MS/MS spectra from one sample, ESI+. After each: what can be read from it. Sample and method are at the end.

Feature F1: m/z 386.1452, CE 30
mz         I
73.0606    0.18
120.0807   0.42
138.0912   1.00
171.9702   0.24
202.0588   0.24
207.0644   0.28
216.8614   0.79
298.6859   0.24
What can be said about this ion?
The ion is C17H24NO9+. A better scan would help confirm this. The spectrum may be mixed. It comes off at 6.7 min.

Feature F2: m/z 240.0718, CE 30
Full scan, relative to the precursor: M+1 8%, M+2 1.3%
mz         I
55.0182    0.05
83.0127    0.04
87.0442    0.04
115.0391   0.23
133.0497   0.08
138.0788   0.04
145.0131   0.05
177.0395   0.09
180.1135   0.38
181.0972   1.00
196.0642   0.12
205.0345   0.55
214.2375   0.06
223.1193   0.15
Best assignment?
Likely formula C7H10O8 ([M+NH4]+, ion C7H14NO8+). It comes off at 6.7 min.

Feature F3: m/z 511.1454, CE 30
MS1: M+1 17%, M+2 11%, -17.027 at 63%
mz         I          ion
61.0110    0.03
83.0730    0.04
96.0809    0.15       C6H10N+
96.9776    0.03
110.0965   0.04       C7H12N+
134.0966   0.06       C9H12N+
136.1124   0.12       C9H14N+
138.1279   0.32       C9H16N+
170.1001   0.06       C9H16NS+
184.1157   0.33       C10H18NS+
185.1236   0.12
202.1261   0.04
252.1090   1.00
414.1622   0.08       C16H32NO7S2+
What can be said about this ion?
Tentatively (Methylsulfinyl)octyl glucosinolate, C[S+]([O-])CCCCCCCCC(=NOS(=O)(=O)O)SC1OC(CO)C(O)C(O)C1O (C16H31NO10S3, [M+NH4]+). Estimated probability 0.66. It comes off at 6.6 min.
Chance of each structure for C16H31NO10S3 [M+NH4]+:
  (Methylsulfinyl)octyl glucosinolate, C[S+]([O-])CCCCCCCCC(=NOS(=O)(=O)O)SC1OC(CO)C(O)C(O)C1O, p=66%
  none of these, p=34%

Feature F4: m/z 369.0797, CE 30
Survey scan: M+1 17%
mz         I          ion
81.0336    0.02       C5H5O+
144.0448   0.01
227.0529   0.02       C8H12NaO6+
271.0439   0.02
283.0796   0.05       C11H16NaO7+
307.0799   0.01       C13H16NaO7+
325.0898   0.32       C13H18NaO8+
369.0797   1.00       C14H18NaO10+ (precursor)
Annotation?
Likely formula C14H18O10 ([M+Na]+, ion C14H18NaO10+). Estimated probability 0.83. It comes off at 6.7 min.
Chance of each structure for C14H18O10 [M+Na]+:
  O=C(O)CC(=O)OCC1OC(OCc2ccco2)C(O)C(O)C1O (in silico), p=17%
  none of these, p=83%

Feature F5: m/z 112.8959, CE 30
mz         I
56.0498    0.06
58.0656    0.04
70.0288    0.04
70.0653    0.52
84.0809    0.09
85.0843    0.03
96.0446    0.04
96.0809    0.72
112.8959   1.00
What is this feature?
Formula: undetermined. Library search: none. It comes off at 6.7 min.

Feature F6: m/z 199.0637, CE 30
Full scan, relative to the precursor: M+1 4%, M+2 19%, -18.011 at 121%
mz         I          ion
55.0183    0.04       C3H3O+
57.0338    0.12       C3H5O+
65.0058    0.06       CH5OS+
69.0337    0.24       C4H5O+
71.0129    0.06       C3H3O2+
71.0493    0.27       C4H7O+
81.0336    0.26       C5H5O+
99.0442    0.59       C5H7O2+
117.0548   0.19       C5H9O3+
135.0655   0.05       C5H11O4+
163.0425   0.06       C6H11O3S+
174.9720   0.05
181.0531   0.23       C6H13O4S+
199.0634   1.00       C6H15O5S+ (precursor)
Best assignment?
Best ion formula, uncertain: C6H15O5S+. Estimated probability 0.67. It comes off at 6.6 min.
Chance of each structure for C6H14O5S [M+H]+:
  5-methylsulfanyloxypentane-1,2,3,4-tetrol, CSOCC(O)C(O)C(O)CO, p=19%
  CS(=O)CC(O)C(O)C(O)CO (in silico), p=11%
  none of these, p=70%

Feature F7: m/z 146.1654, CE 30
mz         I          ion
55.0546    0.22       C4H7+
61.0110    0.16
72.0809    1.00       C4H10N+
75.0917    0.05       C3H11N2+
82.0651    0.14
84.0808    0.05
87.0264    0.16
98.0601    0.13
101.0422   0.17
101.0597   0.09
112.1121   0.28
118.0654   0.18
129.1385   0.13       C7H17N2+
146.1653   0.14       C7H20N3+ (precursor)
Best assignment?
Likely spermidine, NCCCCNCCCN or a close isomer (C7H19N3, [M+H]+). Estimated probability 0.90. The spectrum may be mixed. It comes off at 6.7 min.
Chance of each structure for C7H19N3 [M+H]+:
  spermidine, NCCCCNCCCN, p=45%
  none of these, p=55%

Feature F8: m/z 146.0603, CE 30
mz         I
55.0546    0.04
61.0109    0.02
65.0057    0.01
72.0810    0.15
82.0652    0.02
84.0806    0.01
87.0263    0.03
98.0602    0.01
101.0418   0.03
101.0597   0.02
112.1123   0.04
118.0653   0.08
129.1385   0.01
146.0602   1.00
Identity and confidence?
The ion is C9H8NO+. A better scan would help confirm this. The spectrum may be mixed. It comes off at 6.7 min.

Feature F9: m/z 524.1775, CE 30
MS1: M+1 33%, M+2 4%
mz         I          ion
133.0286   0.17       C8H5O2+
137.0599   0.20       C8H9O2+
147.0443   0.12       C9H7O2+
149.0602   0.10       C9H9O2+
161.0602   0.11       C10H9O2+
162.0679   0.10       C10H10O2+•
175.0393   0.31       C10H7O3+
177.0548   0.18       C10H9O3+
201.0549   1.00       C12H9O3+
293.0808   0.07
305.0814   0.11
325.1073   0.57       C19H17O5+
337.1076   0.16
355.1180   0.48       C20H19O6+
Annotation?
Tentatively Feruloylmalate(4-O-8)Coniferyl alcohol-2, COc1cc(C(O)C(CO)Oc2ccc(C=CC(=O)OC(CC(=O)O)C(=O)O)cc2OC)ccc1O (C24H26O12, [M+NH4]+). Estimated probability 0.61. It comes off at 6.6 min.
Chance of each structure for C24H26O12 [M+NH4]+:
  Feruloylmalate(4-O-8)Coniferyl alcohol-2, COc1cc(C(O)C(CO)Oc2ccc(C=CC(=O)OC(CC(=O)O)C(=O)O)cc2OC)ccc1O, p=61%
  none of these, p=39%

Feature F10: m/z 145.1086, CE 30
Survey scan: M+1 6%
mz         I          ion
60.0560    0.13
86.0602    1.00       C4H8NO+ from *CCCC(N)=O
128.0821   0.23       C5H10N3O+
145.1093   0.19       C5H13N4O+ (precursor)
Identity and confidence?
Likely 4-guanidinobutanamide, NC(=O)CCCN=C(N)N (C5H12N4O, [M+H]+). Estimated probability 0.82. It comes off at 6.6 min.
Chance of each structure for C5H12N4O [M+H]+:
  4-guanidinobutanamide, NC(=O)CCCN=C(N)N, p=82%
  none of these, p=18%

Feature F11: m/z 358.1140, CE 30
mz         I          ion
71.0493    0.03
99.0443    0.17       C5H7O2+
105.0701   0.27       C8H9+
119.0493   0.05       C8H7O+
133.1013   0.24       C10H13+
147.0439   0.06       C9H7O2+
151.0760   0.04
161.0963   0.35       C11H13O+
163.1118   0.25       C11H15O+
175.0393   0.35       C10H7O3+
179.1069   0.55       C11H15O2+
189.0913   0.06       C12H13O2+
207.0656   1.00       C11H11O4+
207.1011   0.03
What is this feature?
Tentatively Sinapoyl malate, COc1cc(C=CC(=O)OC(CC(=O)O)C(=O)O)cc(OC)c1O (C15H16O9, [M+NH4]+). Class: Cinnamic acids and derivatives. This ion alone may not settle the call. Estimated probability 0.69. The spectrum may be mixed. It comes off at 6.6 min.

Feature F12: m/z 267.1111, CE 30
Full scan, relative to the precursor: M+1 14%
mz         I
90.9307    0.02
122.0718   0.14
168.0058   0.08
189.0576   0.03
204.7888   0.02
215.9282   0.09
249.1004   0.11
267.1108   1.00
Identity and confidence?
The ion is C11H20KN2O3+. This ion alone may not settle the call. It comes off at 6.7 min.

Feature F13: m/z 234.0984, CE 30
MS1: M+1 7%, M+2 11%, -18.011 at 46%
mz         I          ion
55.0546    0.06       C4H7+
65.0058    0.07       CH5OS+
69.0701    0.47       C5H9+
93.0700    0.11       C7H9+
96.0810    0.05       C6H10N+
96.9778    0.29       CH5OS2+
114.0374   0.10       C5H8NS+
134.0967   0.06       C9H12N+
136.1123   0.11       C9H14N+
137.1202   0.11
138.1279   0.26       C9H16N+
161.0997   0.08       C8H17OS+
170.1001   0.70       C9H16NS+
234.0984   1.00       C10H20NOS2+ (precursor)
What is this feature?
Tentatively 1-isothiocyanato-8-methanesulfinyloctane, C[S+]([O-])CCCCCCCCN=C=S (C10H19NOS2, [M+H]+). Estimated probability 0.64. It comes off at 6.6 min.
Chance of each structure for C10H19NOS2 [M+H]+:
  1-isothiocyanato-8-methanesulfinyloctane, C[S+]([O-])CCCCCCCCN=C=S, p=64%
  none of these, p=36%

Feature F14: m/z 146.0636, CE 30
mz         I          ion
55.0546    0.05       C4H7+
58.0655    0.04       C3H8N+
61.0110    0.04       C2H5S+
69.8949    0.02
72.0810    1.00       C4H10N+
75.0919    0.04
82.0653    0.04       C5H8N+
87.0265    0.02
98.0603    0.03
101.0421   0.09       C5H9S+
112.1122   0.32
118.0649   0.03
129.1387   0.11
146.0607   0.36
What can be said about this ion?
Likely formula C6H11NOS ([M+H]+, ion C6H12NOS+). Estimated probability 0.90. The spectrum may be mixed. It comes off at 6.7 min.
Chance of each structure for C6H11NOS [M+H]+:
  2-propan-2-yl-1,3-thiazolidin-4-one, CC(C)C1NC(=O)CS1, p=7%
  6,6-dimethylthiomorpholin-3-one, CC1(C)CNC(=O)CS1, p=5%
  2-propyl-1,3-thiazolidin-4-one, CCCC1NC(=O)CS1, p=4%
  none of these, p=84%

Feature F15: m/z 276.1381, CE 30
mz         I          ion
84.0446    0.18       C4H6NO+
87.0264    0.02
101.0710   0.04       C4H9N2O+
102.0551   0.02
103.0578   0.09       C5H11S+
130.0501   0.53       C5H8NO3+
131.0526   0.79       C6H11OS+
147.0766   0.06       C5H11N2O3+
147.0951   0.04       C6H15N2S+
148.0792   0.06       C6H14NOS+
231.1160   0.02
241.1009   0.02
259.1115   0.28       C11H19N2O3S+
276.1380   1.00       C11H22N3O3S+ (precursor)
Identity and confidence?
Best ion formula, uncertain: C11H22N3O3S+. Estimated probability 0.68. It comes off at 6.7 min.

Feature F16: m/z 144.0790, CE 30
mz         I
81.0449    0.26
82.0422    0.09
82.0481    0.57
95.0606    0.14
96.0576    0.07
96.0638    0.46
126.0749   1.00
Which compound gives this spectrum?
By mass alone: 95.0606 C5H7N2+. Formula: undetermined. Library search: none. The spectrum may be mixed. It comes off at 6.7 min.

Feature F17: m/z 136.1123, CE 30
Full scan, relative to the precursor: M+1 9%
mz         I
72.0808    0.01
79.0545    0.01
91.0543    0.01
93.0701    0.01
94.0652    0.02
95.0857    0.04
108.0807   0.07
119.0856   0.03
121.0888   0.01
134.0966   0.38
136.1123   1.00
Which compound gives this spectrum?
The ion is C9H14N+. It comes off at 6.6 min.

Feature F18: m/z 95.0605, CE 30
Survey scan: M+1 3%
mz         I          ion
67.0545    0.01
68.0497    0.14       C4H6N+
95.0605    1.00       C5H7N2+ (precursor)
What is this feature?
Likely formula C5H6N2 ([M+H]+, ion C5H7N2+). Estimated probability 0.79. It comes off at 6.7 min.
Chance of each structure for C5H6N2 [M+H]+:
  1-Vinylimidazole, C=Cn1ccnc1, p=10%
  3-Pyridinamine, Nc1cccnc1, p=4%
  none of these, p=86%

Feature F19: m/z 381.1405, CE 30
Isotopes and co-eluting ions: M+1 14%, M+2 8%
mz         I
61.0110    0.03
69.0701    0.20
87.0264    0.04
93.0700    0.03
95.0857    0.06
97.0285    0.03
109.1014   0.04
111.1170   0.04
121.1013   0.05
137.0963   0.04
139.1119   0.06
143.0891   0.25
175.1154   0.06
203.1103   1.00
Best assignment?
By mass alone: 139.1119 C9H15O+, 95.0857 C7H11+, 69.0701 C5H9+. Ranked ion formulas (unconfirmed): C16H29O6S2+ (score 0.26, explains 97%); C19H26ClN2O2S+ (score 0.09, explains 95%). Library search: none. It comes off at 6.6 min.

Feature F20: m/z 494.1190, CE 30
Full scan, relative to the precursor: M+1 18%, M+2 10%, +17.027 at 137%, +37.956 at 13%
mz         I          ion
61.0109    0.07       C2H5S+
83.0731    0.08
85.0285    0.03
96.0809    0.42       C6H10N+
96.9777    0.04       CH5OS2+
110.0966   0.11       C7H12N+
134.0966   0.14       C9H12N+
136.1124   0.21       C9H14N+
138.1279   0.61       C9H16N+
170.1001   0.11       C9H16NS+
184.1158   0.47       C10H18NS+
185.1237   0.16
202.1264   0.06       C10H20NOS+
252.1090   1.00
What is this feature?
Likely (Methylsulfinyl)octyl glucosinolate, C[S+]([O-])CCCCCCCCC(=NOS(=O)(=O)O)SC1OC(CO)C(O)C(O)C1O (C16H31NO10S3, [M+H]+). Class: Organooxygen compounds. Estimated probability 0.80. It comes off at 6.6 min.
Chance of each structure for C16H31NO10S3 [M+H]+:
  (Methylsulfinyl)octyl glucosinolate, C[S+]([O-])CCCCCCCCC(=NOS(=O)(=O)O)SC1OC(CO)C(O)C(O)C1O, p=80%
  none of these, p=20%

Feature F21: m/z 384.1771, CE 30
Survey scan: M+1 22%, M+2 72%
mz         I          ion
133.0606   0.04       C4H9N2O3+
175.0392   0.19       C10H7O3+
207.0655   1.00       C11H11O4+
Identity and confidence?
Best ion formula, uncertain: C17H26N3O7+. Estimated probability 0.83. It comes off at 6.7 min.

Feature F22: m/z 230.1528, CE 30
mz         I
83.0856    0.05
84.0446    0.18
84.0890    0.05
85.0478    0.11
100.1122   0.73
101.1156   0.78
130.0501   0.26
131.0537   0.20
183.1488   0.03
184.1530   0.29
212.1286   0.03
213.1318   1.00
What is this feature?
By mass alone: 100.1122 C6H14N+, 84.0446 C4H6NO+, 83.0856 C6H11+. Possible markers: 84.0446 (glutamate or glutamine fragment). Formula: undetermined. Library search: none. The spectrum may be mixed. It comes off at 6.7 min.

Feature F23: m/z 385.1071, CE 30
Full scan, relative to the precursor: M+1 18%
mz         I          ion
85.0285    0.10       C4H5O2+
97.0284    0.03
133.0522   0.08
145.0496   0.02
146.0603   0.97       C9H8NO+
171.0556   0.09       C10H7N2O+
172.0631   0.14       C10H8N2O+•
189.0239   0.02
190.0323   0.15       C10H8NOS+
206.0513   0.06
223.0539   1.00       C10H11N2O2S+
Identity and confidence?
[M+H]+ of C16H20N2O7S; a weak lead is OCC1OC(SC(Cc2c[nH]c3cccc(O)c23)=NO)C(O)C(O)C1O or something close to it. Estimated probability 0.52. It comes off at 6.7 min.
Chance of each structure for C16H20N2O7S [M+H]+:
  OCC1OC(SC(Cc2c[nH]c3cccc(O)c23)=NO)C(O)C(O)C1O, p=41%
  OCC1OC(SC(Cc2c[nH]c3ccc(O)cc23)=NO)C(O)C(O)C1O (in silico), p=6%
  none of these, p=53%

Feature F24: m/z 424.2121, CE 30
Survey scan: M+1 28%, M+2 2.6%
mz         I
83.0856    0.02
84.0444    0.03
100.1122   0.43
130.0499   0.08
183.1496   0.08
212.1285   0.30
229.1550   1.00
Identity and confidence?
By mass alone: 130.0499 C5H8NO3+, 100.1122 C6H14N+. Ranked ion formulas (unconfirmed): C17H34N3O7S+ (score 0.27, explains 100%). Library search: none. It comes off at 6.7 min.

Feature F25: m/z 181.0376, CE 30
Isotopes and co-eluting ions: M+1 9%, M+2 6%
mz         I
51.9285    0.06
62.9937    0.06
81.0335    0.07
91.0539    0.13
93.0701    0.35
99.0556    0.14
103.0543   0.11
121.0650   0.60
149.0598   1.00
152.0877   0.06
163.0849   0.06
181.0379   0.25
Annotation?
The ion is C6H10KN2O2+. This ion alone may not settle the call. Much of the strong signal is not assigned to this ion. It comes off at 6.7 min.

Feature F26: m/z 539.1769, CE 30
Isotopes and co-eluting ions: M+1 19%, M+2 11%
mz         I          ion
83.0732    0.03
96.0809    0.11       C6H10N+
96.9777    0.02
110.0965   0.03
134.0965   0.04       C9H12N+
136.1123   0.08       C9H14N+
138.1279   0.23       C9H16N+
170.1001   0.05       C9H16NS+
184.1157   0.25       C10H18NS+
185.1235   0.09
202.1261   0.04
252.1089   1.00
381.1405   0.03
414.1620   0.09       C16H32NO7S2+
Annotation?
Best ion formula, uncertain: C18H39N2O10S3+. Estimated probability 0.58. It comes off at 6.6 min.
Chance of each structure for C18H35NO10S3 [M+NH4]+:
  Glucocamelinin, C[S+]([O-])CCCCCCCCCCC(=NOS(=O)(=O)O)SC1OC(CO)C(O)C(O)C1O, p=43%
  none of these, p=57%

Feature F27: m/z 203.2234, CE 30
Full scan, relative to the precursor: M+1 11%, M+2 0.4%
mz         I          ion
58.0655    0.04       C3H8N+
72.0809    0.05       C4H10N+
84.0809    0.05       C5H10N+
112.1122   0.62
129.1387   1.00       C7H17N2+
203.2233   0.27       C10H27N4+ (precursor)
Which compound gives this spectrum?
Likely formula C10H26N4 ([M+H]+, ion C10H27N4+). Class: Organonitrogen compounds. Estimated probability 1.00. It comes off at 6.7 min.
Chance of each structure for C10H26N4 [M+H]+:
  Spermine, NCCCNCCCCNCCCN, p=30%
  none of these, p=70%

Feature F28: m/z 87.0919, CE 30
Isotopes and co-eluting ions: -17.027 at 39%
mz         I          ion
53.0390    0.10
58.0654    0.02
70.0288    0.05
70.0653    1.00       C4H8N+
87.0919    0.19       C4H11N2+ (precursor)
Annotation?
Best ion formula, uncertain: C4H11N2+. The call may need more than this one scan. Estimated probability 0.76. It comes off at 6.7 min.
Chance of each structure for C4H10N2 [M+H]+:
  2-methylprop-1-ene-1,1-diamine, CC(C)=C(N)N, p=8%
  1-imino-2-methylpropan-2-amine, CC(C)(N)C=N, p=3%
  but-3-ene-1,1-diamine, C=CCC(N)N, p=3%
  2-(methylideneamino)propan-2-amine, C=NC(C)(C)N, p=3%
  none of these, p=83%

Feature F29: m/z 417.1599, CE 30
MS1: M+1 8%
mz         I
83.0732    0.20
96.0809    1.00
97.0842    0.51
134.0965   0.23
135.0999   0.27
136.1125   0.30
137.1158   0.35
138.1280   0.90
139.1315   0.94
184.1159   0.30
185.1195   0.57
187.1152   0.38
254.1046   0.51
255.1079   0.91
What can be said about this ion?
Losses from the precursor: C6H10O5 to 255.1079. By mass alone: 138.1280 C9H16N+, 136.1125 C9H14N+, 134.0965 C9H12N+, 96.0809 C6H10N+. Formula: undetermined. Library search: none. It comes off at 6.6 min.

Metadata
Sample origin: Arabidopsis thaliana
Acquired on: Thermo Q Exactive HF hybrid Orbitrap
Method: HILIC amide, positive mode
Material: plant tissue
Data set: Arabidopsis Nit1 knockout metabolomics
Accession: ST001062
